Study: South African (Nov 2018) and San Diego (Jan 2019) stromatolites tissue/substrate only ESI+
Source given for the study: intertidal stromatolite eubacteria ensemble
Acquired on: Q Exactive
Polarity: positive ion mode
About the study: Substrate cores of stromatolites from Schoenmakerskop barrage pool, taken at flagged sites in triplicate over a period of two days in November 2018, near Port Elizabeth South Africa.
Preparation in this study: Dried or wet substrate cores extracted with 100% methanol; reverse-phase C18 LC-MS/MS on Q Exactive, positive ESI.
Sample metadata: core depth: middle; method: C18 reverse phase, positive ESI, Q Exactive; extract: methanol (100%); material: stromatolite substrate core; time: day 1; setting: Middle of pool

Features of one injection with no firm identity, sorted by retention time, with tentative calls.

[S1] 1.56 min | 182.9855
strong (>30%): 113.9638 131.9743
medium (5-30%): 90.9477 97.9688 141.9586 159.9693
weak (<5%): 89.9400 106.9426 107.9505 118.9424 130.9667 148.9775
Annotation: Reads as inorganic or metal-containing ion.

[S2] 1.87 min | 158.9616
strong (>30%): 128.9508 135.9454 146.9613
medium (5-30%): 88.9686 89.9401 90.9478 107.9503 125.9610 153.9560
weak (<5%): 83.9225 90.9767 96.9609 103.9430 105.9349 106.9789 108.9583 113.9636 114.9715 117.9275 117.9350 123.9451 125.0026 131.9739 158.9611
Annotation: Reads as inorganic or metal-containing ion.

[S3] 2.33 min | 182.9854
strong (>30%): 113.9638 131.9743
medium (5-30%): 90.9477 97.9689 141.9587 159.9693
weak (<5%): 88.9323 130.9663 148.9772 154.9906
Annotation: Reads as inorganic or metal-containing ion.

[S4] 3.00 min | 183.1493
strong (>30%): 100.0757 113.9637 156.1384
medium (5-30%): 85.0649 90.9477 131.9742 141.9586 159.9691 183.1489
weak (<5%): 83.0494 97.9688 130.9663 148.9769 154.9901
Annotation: Ion C10H19N2O+, likely [M+H]+ of C10H18N2O; structure open. This scan alone may not settle the call.
Annotated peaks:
  183.1489 = precursor
  156.1384 = C9H18NO+ (HCN lost)
  100.0757 = C5H10NO+ (C5H9N lost)
  85.0649 = C5H9O+ (C5H10N2 lost)

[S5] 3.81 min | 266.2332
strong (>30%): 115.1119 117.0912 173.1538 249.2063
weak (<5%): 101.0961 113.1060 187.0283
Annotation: Likely Tri(propylene glycol) butyl ether, CCCCOCC(C)OCC(C)OCC(C)O (C13H28O4, [M+NH4]+). Class: Organooxygen compounds.
Possible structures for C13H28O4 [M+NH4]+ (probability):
  Tri(propylene glycol) butyl ether, CCCCOCC(C)OCC(C)OCC(C)O: 71%
  3-[3-(3-butoxypropoxy)propoxy]propan-1-ol, CCCCOCCCOCCCOCCCO: 8%
  none of these: 21%
Annotated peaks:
  249.2063 = C13H29O4+ (NH3 lost)
  173.1538 = C10H21O2+ (*C(C)COC(C)COCCCC)
  117.0912 = C6H13O2+ (*CC(C)OCC(C)O)
  115.1119 = C7H15O+ (*C(C)COCCCC)
  101.0961 = C6H13O+

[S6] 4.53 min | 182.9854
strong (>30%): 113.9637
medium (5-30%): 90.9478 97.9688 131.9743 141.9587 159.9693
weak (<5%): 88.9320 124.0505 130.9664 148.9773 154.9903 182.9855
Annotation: Reads as inorganic or metal-containing ion.

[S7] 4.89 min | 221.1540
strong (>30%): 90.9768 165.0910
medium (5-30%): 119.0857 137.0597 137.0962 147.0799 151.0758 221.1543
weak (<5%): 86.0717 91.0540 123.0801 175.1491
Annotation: [M+H]+ of C14H20O2; best candidate, uncertain: 2,6-Di-tert-butyl-1,4-benzoquinone, CC(C)(C)C1=CC(=O)C=C(C(C)(C)C)C1=O.
Possible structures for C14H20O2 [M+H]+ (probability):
  2,6-Di-tert-butyl-1,4-benzoquinone, CC(C)(C)C1=CC(=O)C=C(C(C)(C)C)C1=O: 63%
  CC(C)(C)C1=CC(=O)C(C(C)(C)C)=CC1=O: 7%
  2,2,5,7,8-Pentamethyl-6-chromanol, Cc1c(C)c2c(c(C)c1O)CCC(C)(C)O2: 6%
  2,6-di(butan-2-yl)cyclohexa-2,5-diene-1,4-dione, CCC(C)C1=CC(=O)C=C(C(C)CC)C1=O: 4%
  none of these: 20%
Annotated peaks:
  221.1543 = precursor
  165.0910 = C10H13O2+ (C4H8 lost)
  151.0758 = C9H11O2+ (C5H10 lost)
  147.0799 = C10H11O+ (C4H10O lost)
  137.0962 = C9H13O+ (C5H8O lost)
  137.0597 = C8H9O2+ (C6H12 lost)
  119.0857 = C9H11+

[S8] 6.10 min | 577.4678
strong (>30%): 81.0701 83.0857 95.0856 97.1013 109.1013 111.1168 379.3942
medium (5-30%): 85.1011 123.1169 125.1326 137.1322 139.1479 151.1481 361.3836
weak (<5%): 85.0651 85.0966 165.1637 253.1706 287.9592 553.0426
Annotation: Likely CC(O)CCCCCCCCCCCCCCCCCCCCCC(O)CCOC1OC(CO)C(O)C(O)C1O or a close isomer (C32H64O8, [M+H]+). Class: Fatty Acyls.
Possible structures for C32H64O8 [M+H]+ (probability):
  CC(O)CCCCCCCCCCCCCCCCCCCCCC(O)CCOC1OC(CO)C(O)C(O)C1O: 77%
  none of these: 23%
Annotated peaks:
  379.3942 = C26H51O+
  165.1637 = C12H21+
  151.1481 = C11H19+
  139.1479 = C10H19+
  137.1322 = C10H17+
  125.1326 = C9H17+
  123.1169 = C9H15+
  111.1168 = C8H15+
  109.1013 = C8H13+
  97.1013 = C7H13+
  95.0856 = C7H11+
  85.1011 = C6H13+
  83.0857 = C6H11+
  81.0701 = C6H9+

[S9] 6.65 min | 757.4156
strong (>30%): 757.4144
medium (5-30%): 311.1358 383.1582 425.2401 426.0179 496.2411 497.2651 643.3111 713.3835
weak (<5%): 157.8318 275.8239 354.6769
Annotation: Ion C41H58N4NaO8+, likely [M+Na]+ of C41H58N4O8; structure open. This ion alone may not settle the call.
Annotated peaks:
  757.4144 = precursor
  496.2411 = C25H35N3NaO6+

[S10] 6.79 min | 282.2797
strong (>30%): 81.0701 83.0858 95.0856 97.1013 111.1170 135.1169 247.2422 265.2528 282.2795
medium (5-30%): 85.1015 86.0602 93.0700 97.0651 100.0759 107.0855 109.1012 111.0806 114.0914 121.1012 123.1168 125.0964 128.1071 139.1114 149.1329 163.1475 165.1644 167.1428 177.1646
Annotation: A weak lead: FA 18:1 amide, C18H35NO, [M+H]+.
Annotated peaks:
  282.2795 = precursor
  265.2528 = C18H33O+ (NH3 lost)
  247.2422 = C18H31+ (H2O + NH3 lost)
  167.1428 = C11H19O+
  165.1644 = C12H21+
  149.1329 = C11H17+
  139.1114 = C9H15O+
  135.1169 = C10H15+
  128.1071 = C7H14NO+
  125.0964 = C8H13O+
  123.1168 = C9H15+
  121.1012 = C9H13+
  114.0914 = C6H12NO+
  111.1170 = C8H15+
  111.0806 = C7H11O+
  109.1012 = C8H13+
  107.0855 = C8H11+
  100.0759 = C5H10NO+
  97.1013 = C7H13+
  97.0651 = C6H9O+
  95.0856 = C7H11+
  93.0700 = C7H9+
  86.0602 = C4H8NO+
  85.1015 = C6H13+
  83.0858 = C6H11+
  81.0701 = C6H9+

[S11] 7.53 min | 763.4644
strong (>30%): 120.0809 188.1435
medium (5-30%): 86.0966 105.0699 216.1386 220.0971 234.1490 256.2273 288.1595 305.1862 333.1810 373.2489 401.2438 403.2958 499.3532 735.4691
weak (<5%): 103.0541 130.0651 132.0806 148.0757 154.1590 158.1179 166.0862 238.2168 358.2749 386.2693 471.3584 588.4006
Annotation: Ion C43H63N4O8+, likely [M+H]+ of C43H62N4O8; structure open.
Annotated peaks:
  735.4691 = C42H63N4O7+ (CO lost)
  588.4006 = C33H54N3O6+
  499.3532 = C30H47N2O4+
  471.3584 = C29H47N2O3+
  403.2958 = C24H39N2O3+
  401.2438 = C23H33N2O4+
  386.2693 = C24H36NO3+
  373.2489 = C22H33N2O3+
  333.1810 = C18H25N2O4+
  305.1862 = C17H25N2O3+
  288.1595 = C17H22NO3+
  256.2273 = C15H30NO2+
  234.1490 = C14H20NO2+
  220.0971 = C12H14NO3+
  216.1386 = C14H18NO+
  188.1435 = C13H18N+
  120.0809 = C8H10N+
  105.0699 = C8H9+
  86.0966 = C5H12N+

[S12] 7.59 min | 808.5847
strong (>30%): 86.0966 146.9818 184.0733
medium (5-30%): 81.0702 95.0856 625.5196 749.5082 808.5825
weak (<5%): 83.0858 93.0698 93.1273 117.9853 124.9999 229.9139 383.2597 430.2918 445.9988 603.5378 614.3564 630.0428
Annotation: Ion formula probably C44H84NNaO8P+.
Annotated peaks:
  808.5825 = precursor
  749.5082 = C41H75NaO8P+ (C3H9N lost)
  146.9818 = C2H5NaO4P+
  95.0856 = C7H11+
  86.0966 = C5H12N+
  83.0858 = C6H11+
  81.0702 = C6H9+

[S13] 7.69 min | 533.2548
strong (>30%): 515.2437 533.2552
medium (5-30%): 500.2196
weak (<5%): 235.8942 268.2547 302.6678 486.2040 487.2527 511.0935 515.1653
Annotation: Ion C33H33N4O3+, likely [M+H]+ of C33H32N4O3; structure open.
Annotated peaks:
  533.2552 = precursor
  515.2437 = C33H31N4O2+ (H2O lost)
  500.2196 = C32H28N4O2+•

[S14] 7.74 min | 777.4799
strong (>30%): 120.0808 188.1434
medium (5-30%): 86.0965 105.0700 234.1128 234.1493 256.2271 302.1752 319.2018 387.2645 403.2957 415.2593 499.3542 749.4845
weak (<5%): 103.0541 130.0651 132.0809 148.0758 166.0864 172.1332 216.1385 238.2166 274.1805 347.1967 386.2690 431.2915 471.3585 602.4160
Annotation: Ion C44H65N4O8+, likely [M+H]+ of C44H64N4O8; structure open.
Annotated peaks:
  749.4845 = C43H65N4O7+ (CO lost)
  499.3542 = C30H47N2O4+
  415.2593 = C24H35N2O4+
  403.2957 = C24H39N2O3+
  387.2645 = C23H35N2O3+
  386.2690 = C24H36NO3+
  347.1967 = C19H27N2O4+
  319.2018 = C18H27N2O3+
  302.1752 = C18H24NO3+
  256.2271 = C15H30NO2+
  234.1493 = C14H20NO2+
  234.1128 = C13H16NO3+
  188.1434 = C13H18N+
  120.0808 = C8H10N+
  105.0700 = C8H9+
  86.0965 = C5H12N+

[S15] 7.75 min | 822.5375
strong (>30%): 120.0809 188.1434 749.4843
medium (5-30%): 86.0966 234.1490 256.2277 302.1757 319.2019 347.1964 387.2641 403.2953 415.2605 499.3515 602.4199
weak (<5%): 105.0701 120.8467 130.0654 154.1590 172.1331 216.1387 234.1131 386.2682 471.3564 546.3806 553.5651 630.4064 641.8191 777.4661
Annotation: Low-mass fragments fit 120.0809 C8H10N+, 86.0966 C5H12N+. Commonly read as 120.0809 (phenylalanine immonium), though other structures fit.

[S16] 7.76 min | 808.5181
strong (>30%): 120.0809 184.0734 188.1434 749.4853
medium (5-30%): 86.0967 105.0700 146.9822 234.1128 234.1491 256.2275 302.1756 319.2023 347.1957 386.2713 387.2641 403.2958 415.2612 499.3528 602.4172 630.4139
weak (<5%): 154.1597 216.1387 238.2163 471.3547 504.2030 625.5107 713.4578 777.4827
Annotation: Low-mass fragments fit 120.0809 C8H10N+, 105.0700 C8H9+, 86.0967 C5H12N+. Commonly read as 120.0809 (phenylalanine immonium), though other structures fit.

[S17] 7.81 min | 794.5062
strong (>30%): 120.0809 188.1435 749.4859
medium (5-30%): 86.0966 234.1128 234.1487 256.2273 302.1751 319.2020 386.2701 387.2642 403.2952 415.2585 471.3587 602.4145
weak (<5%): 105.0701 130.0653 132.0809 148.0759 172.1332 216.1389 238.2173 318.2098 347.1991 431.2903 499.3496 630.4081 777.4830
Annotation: Ion C44H68N5O8+, likely [M+NH4]+ of C44H64N4O8; structure open.
Annotated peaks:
  749.4859 = C43H65N4O7+ (CH3NO lost)
  499.3496 = C25H47N4O6+
  471.3587 = C29H47N2O3+
  415.2585 = C24H35N2O4+
  403.2952 = C24H39N2O3+
  387.2642 = C23H35N2O3+
  386.2701 = C24H36NO3+
  319.2020 = C18H27N2O3+
  302.1751 = C18H24NO3+
  256.2273 = C15H30NO2+
  234.1487 = C14H20NO2+
  234.1128 = C13H16NO3+
  216.1389 = C14H18NO+
  188.1435 = C13H18N+
  120.0809 = C8H10N+
  86.0966 = C5H12N+

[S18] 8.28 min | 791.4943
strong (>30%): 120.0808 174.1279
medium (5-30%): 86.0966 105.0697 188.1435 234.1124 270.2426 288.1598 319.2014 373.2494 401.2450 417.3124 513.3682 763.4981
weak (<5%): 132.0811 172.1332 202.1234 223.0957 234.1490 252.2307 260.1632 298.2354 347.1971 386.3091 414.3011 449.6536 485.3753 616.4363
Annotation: Neutral losses: CO to 763.4981. Low-mass fragments fit 174.1279 C12H16N+, 120.0808 C8H10N+, 105.0697 C8H9+, 86.0966 C5H12N+. Commonly read as 120.0808 (phenylalanine immonium), though other structures fit.

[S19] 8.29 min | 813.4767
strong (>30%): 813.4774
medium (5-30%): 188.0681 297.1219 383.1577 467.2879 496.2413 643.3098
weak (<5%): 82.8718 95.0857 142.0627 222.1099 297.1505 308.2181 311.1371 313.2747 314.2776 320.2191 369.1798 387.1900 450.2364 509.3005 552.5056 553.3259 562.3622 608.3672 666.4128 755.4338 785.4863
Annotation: Ion formula probably C45H66N4NaO8+. This ion alone may not settle the call.
Annotated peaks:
  813.4774 = precursor
  785.4863 = C44H66N4NaO7+ (CO lost)
  755.4338 = C42H60N4NaO7+ (C3H6O lost)
  643.3098 = C34H44N4NaO7+
  496.2413 = C25H35N3NaO6+
  450.2364 = C24H33N3NaO4+
  313.2747 = C19H37O3+
  311.1371 = C16H20N2NaO3+
  222.1099 = C10H17NNaO3+
  188.0681 = C9H11NNaO2+
  142.0627 = C8H9NNa+
  95.0857 = C7H11+
